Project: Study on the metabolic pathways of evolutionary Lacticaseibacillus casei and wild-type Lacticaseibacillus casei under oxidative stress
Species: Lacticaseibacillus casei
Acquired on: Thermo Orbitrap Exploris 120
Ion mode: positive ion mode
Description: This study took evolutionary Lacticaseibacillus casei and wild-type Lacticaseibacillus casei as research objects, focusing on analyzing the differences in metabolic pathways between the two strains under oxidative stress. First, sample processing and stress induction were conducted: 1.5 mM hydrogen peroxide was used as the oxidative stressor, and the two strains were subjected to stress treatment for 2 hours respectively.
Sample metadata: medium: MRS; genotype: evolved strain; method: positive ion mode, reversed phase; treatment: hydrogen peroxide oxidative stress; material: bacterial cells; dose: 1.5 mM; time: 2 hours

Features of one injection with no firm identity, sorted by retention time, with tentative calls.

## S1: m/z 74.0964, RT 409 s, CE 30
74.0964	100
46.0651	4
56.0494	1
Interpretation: The ion is C4H12N+. Likely class: Organonitrogen compounds. (p = 1.00) The spectrum may be mixed.
Peaks: 46.0651 C2H8N+ (C2H4 lost); 74.0964 C4H12N+ precursor

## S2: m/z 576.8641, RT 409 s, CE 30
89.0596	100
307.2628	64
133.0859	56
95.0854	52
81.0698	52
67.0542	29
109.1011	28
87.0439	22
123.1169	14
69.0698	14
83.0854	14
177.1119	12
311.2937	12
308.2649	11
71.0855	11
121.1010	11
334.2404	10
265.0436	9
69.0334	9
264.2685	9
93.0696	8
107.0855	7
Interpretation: Low-mass fragments fit 133.0859 C6H13O3+, 123.1169 C9H15+, 121.1010 C9H13+, 109.1011 C8H13+, 107.0855 C8H11+, 95.0854 C7H11+, 93.0696 C7H9+, 89.0596 C4H9O2+, 87.0439 C4H7O2+, 83.0854 C6H11+, 81.0698 C6H9+, 71.0855 C5H11+, 69.0698 C5H9+, 69.0334 C4H5O+, 67.0542 C5H7+. Often a marker: 133.0859 (polyethylene glycol unit), 89.0596 (polyethylene glycol unit); isomers are possible. No confident formula. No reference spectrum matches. The spectrum may be mixed.

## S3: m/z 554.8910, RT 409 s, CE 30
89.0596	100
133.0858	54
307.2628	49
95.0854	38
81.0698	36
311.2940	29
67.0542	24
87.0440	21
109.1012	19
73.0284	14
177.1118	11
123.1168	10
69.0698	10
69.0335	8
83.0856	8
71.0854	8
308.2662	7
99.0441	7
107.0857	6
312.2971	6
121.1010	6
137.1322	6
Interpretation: Low-mass fragments fit 137.1322 C10H17+, 133.0858 C6H13O3+, 123.1168 C9H15+, 121.1010 C9H13+, 109.1012 C8H13+, 107.0857 C8H11+, 99.0441 C5H7O2+, 95.0854 C7H11+, 89.0596 C4H9O2+, 87.0440 C4H7O2+, 83.0856 C6H11+, 81.0698 C6H9+, 73.0284 C3H5O2+, 71.0854 C5H11+, 69.0698 C5H9+, 69.0335 C4H5O+, 67.0542 C5H7+. Often a marker: 133.0858 (polyethylene glycol unit), 89.0596 (polyethylene glycol unit); isomers are possible. No confident formula. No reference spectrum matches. The spectrum may be mixed.

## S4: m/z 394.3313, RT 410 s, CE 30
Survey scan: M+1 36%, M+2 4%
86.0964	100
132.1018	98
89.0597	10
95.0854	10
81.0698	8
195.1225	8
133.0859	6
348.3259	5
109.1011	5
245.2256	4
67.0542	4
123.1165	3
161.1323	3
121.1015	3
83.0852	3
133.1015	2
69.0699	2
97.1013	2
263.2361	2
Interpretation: Tentatively the lipid FA 18:2 amide of leucine (C24H43NO3, [M+H]+). (p = 0.63).
Peaks: 81.0698 C6H9+; 86.0964 C5H12N+; 95.0854 C7H11+; 109.1011 C8H13+; 132.1018 C6H14NO2+; 245.2256 C18H29+ (C6H15NO3 lost); 348.3259 C23H42NO+ (CH2O2 lost)

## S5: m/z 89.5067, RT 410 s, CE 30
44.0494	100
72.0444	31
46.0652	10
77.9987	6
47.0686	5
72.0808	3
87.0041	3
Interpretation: No confident formula. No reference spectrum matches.

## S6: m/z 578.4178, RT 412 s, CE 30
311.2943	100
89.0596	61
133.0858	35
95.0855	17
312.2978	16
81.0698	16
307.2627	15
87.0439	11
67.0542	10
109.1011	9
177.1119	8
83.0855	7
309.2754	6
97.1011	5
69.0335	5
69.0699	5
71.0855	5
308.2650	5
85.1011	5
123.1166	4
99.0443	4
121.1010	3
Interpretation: Ranked ion formulas (unconfirmed): C30H61NO7P+ 0.78. If right, neutral C30H60NO7P, [M+H]+. Under C30H61NO7P+: assigned ions: 311.2943 C20H39O2+, 307.2627 C20H35O2+, 109.1011 C8H13+, 97.1011 C7H13+, 95.0855 C7H11+, 87.0439 C4H7O2+, 85.1011 C6H13+, 83.0855 C6H11+, 81.0698 C6H9+, 71.0855 C5H11+, 69.0699 C5H9+, 69.0335 C4H5O+, 67.0542 C5H7+. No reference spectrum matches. The spectrum may be mixed.

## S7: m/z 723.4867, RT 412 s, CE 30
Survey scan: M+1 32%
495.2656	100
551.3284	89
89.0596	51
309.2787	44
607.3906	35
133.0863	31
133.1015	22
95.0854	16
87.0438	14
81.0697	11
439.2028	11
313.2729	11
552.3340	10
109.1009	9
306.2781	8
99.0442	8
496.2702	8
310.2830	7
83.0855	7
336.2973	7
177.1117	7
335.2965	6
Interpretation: Low-mass fragments fit 133.1015 C10H13+, 133.0863 C6H13O3+, 109.1009 C8H13+, 99.0442 C5H7O2+, 95.0854 C7H11+, 89.0596 C4H9O2+, 87.0438 C4H7O2+, 83.0855 C6H11+, 81.0697 C6H9+. Often a marker: 133.0863 (polyethylene glycol unit), 89.0596 (polyethylene glycol unit); isomers are possible. No confident formula. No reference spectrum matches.

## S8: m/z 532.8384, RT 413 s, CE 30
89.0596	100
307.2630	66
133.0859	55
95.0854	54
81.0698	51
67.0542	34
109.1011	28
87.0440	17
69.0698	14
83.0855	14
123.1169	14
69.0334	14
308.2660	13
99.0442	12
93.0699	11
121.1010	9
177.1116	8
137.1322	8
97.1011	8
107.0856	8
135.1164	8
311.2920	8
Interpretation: Low-mass fragments fit 137.1322 C10H17+, 135.1164 C10H15+, 133.0859 C6H13O3+, 123.1169 C9H15+, 121.1010 C9H13+, 109.1011 C8H13+, 107.0856 C8H11+, 99.0442 C5H7O2+, 97.1011 C7H13+, 95.0854 C7H11+, 93.0699 C7H9+, 89.0596 C4H9O2+, 87.0440 C4H7O2+, 83.0855 C6H11+, 81.0698 C6H9+, 69.0698 C5H9+, 69.0334 C4H5O+, 67.0542 C5H7+. Often a marker: 133.0859 (polyethylene glycol unit), 89.0596 (polyethylene glycol unit); isomers are possible. No confident formula. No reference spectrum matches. The spectrum may be mixed.

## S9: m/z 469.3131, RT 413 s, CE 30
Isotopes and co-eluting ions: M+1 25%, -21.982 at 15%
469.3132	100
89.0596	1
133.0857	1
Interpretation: [M+Na]+ of C24H46O7, probably Tetraethylene glycol di(2-ethylhexanoate), CCCCC(CC)C(=O)OCCOCCOCCOCCOC(=O)C(CC)CCCC. Another ion of the same compound would help confirm this. (p = 0.70)

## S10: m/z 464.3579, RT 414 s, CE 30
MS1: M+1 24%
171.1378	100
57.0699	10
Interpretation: [M+NH4]+ of C24H46O7, probably Tetraethylene glycol di(2-ethylhexanoate), CCCCC(CC)C(=O)OCCOCCOCCOCCOC(=O)C(CC)CCCC. (p = 0.75).
Peaks: 57.0699 C4H9+; 171.1378 C10H19O2+
Possible structures for C24H46O7 [M+NH4]+ (probability): Tetraethylene glycol di(2-ethylhexanoate), CCCCC(CC)C(=O)OCCOCCOCCOCCOC(=O)C(CC)CCCC 75%; other 25%

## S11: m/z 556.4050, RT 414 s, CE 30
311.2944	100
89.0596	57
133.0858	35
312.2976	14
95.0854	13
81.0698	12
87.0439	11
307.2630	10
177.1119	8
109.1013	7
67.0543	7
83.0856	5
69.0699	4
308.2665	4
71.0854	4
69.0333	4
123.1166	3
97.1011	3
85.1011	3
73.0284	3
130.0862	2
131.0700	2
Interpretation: Ion formula probably C27H58NO10+. This spectrum alone may not be enough to confirm it. (p = 0.62) The spectrum may be mixed.
Peaks: 67.0543 C5H7+; 69.0699 C5H9+; 81.0698 C6H9+; 83.0856 C6H11+; 87.0439 C4H7O2+; 89.0596 C4H9O2+; 95.0854 C7H11+; 109.1013 C8H13+; 133.0858 C6H13O3+; 177.1119 C8H17O4+

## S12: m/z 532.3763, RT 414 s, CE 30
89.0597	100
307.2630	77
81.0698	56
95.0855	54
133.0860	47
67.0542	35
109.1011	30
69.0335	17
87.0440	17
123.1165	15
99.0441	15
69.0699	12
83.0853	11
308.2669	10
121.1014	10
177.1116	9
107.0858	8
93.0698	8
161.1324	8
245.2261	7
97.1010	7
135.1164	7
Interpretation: Likely multiply charged ion. Another ion of the same compound would help confirm this. (p = 0.90) The spectrum may be mixed.

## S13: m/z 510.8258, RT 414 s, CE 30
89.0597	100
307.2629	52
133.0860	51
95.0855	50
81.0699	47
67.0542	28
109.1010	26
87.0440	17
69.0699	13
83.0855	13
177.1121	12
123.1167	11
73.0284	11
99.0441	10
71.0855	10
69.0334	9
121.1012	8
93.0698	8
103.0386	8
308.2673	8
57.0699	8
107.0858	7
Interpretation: Low-mass fragments fit 133.0860 C6H13O3+, 123.1167 C9H15+, 121.1012 C9H13+, 109.1010 C8H13+, 107.0858 C8H11+, 103.0386 C4H7O3+, 99.0441 C5H7O2+, 95.0855 C7H11+, 93.0698 C7H9+, 89.0597 C4H9O2+, 87.0440 C4H7O2+, 83.0855 C6H11+, 81.0699 C6H9+, 73.0284 C3H5O2+, 71.0855 C5H11+, 69.0699 C5H9+, 69.0334 C4H5O+, 67.0542 C5H7+, 57.0699 C4H9+. Often a marker: 133.0860 (polyethylene glycol unit), 89.0597 (polyethylene glycol unit); isomers are possible. No confident formula. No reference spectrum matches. The spectrum may be mixed.

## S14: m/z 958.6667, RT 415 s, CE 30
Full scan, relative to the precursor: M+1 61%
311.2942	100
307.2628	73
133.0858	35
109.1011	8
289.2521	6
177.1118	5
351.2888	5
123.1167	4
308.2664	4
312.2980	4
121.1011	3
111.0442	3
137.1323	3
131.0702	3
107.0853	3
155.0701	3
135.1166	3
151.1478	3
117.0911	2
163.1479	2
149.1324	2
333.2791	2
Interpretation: Low-mass fragments fit 133.0858 C6H13O3+, 109.1011 C8H13+. Often a marker: 133.0858 (polyethylene glycol unit); isomers are possible. No confident formula. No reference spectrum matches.

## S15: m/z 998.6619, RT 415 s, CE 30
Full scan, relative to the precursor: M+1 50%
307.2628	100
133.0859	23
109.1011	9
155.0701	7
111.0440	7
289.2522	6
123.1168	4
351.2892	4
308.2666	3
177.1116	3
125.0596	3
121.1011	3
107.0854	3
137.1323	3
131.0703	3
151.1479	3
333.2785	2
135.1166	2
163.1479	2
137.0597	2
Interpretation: Ion formula probably C50H96NO18+. (p = 0.52).
Peaks: 109.1011 C8H13+; 111.0440 C6H7O2+; 123.1168 C9H15+; 133.0859 C6H13O3+; 155.0701 C8H11O3+; 289.2522 C20H33O+; 307.2628 C20H35O2+

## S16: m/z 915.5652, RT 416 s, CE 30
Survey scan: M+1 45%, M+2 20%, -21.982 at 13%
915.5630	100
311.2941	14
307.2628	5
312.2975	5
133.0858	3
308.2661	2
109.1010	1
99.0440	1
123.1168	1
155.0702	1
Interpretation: Low-mass fragments fit 133.0858 C6H13O3+, 109.1010 C8H13+, 99.0440 C5H7O2+. Often a marker: 133.0858 (polyethylene glycol unit); isomers are possible. No confident formula. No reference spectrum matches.

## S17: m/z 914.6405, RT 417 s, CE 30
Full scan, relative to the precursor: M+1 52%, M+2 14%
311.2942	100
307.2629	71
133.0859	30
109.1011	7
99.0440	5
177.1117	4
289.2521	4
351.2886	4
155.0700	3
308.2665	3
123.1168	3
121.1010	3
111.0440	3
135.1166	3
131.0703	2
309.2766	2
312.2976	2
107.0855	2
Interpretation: Low-mass fragments fit 133.0859 C6H13O3+, 109.1011 C8H13+, 99.0440 C5H7O2+. Often a marker: 133.0859 (polyethylene glycol unit); isomers are possible. No confident formula. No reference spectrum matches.

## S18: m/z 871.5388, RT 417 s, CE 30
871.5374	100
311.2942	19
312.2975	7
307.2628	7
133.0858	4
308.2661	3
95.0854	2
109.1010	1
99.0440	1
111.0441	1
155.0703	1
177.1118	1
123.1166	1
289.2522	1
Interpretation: Low-mass fragments fit 133.0858 C6H13O3+, 109.1010 C8H13+, 99.0440 C5H7O2+, 95.0854 C7H11+. Often a marker: 133.0858 (polyethylene glycol unit); isomers are possible. No confident formula. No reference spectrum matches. The spectrum may be mixed.

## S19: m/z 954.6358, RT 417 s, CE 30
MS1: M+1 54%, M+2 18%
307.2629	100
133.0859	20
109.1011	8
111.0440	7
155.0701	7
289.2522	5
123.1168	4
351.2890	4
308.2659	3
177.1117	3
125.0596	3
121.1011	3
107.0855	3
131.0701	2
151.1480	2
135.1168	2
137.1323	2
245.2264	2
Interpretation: Low-mass fragments fit 155.0701 C8H11O3+, 133.0859 C6H13O3+, 111.0440 C6H7O2+, 109.1011 C8H13+. Often a marker: 133.0859 (polyethylene glycol unit); isomers are possible. No confident formula. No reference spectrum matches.

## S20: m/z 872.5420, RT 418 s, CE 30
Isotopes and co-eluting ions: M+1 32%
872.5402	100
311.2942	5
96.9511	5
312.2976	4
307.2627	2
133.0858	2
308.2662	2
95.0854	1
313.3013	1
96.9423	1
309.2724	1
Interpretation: Low-mass fragments fit 133.0858 C6H13O3+, 95.0854 C7H11+. Often a marker: 133.0858 (polyethylene glycol unit); isomers are possible. No confident formula. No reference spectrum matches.

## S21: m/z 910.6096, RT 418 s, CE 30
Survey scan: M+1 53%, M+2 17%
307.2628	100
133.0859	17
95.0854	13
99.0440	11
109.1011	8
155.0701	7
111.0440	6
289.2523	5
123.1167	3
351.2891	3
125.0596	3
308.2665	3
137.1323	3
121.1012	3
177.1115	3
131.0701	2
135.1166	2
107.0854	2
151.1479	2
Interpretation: Low-mass fragments fit 155.0701 C8H11O3+, 133.0859 C6H13O3+, 111.0440 C6H7O2+, 109.1011 C8H13+, 99.0440 C5H7O2+, 95.0854 C7H11+. Often a marker: 133.0859 (polyethylene glycol unit); isomers are possible. No confident formula. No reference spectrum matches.

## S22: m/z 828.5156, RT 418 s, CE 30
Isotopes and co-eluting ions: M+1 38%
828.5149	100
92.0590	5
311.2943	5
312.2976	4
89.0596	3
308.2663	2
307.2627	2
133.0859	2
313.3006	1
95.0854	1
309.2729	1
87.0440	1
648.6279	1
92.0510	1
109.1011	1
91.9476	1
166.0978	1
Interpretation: Low-mass fragments fit 166.0978 C8H12N3O+, 133.0859 C6H13O3+, 109.1011 C8H13+, 95.0854 C7H11+, 89.0596 C4H9O2+, 87.0440 C4H7O2+. Often a marker: 133.0859 (polyethylene glycol unit), 89.0596 (polyethylene glycol unit); isomers are possible. No confident formula. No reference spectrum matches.
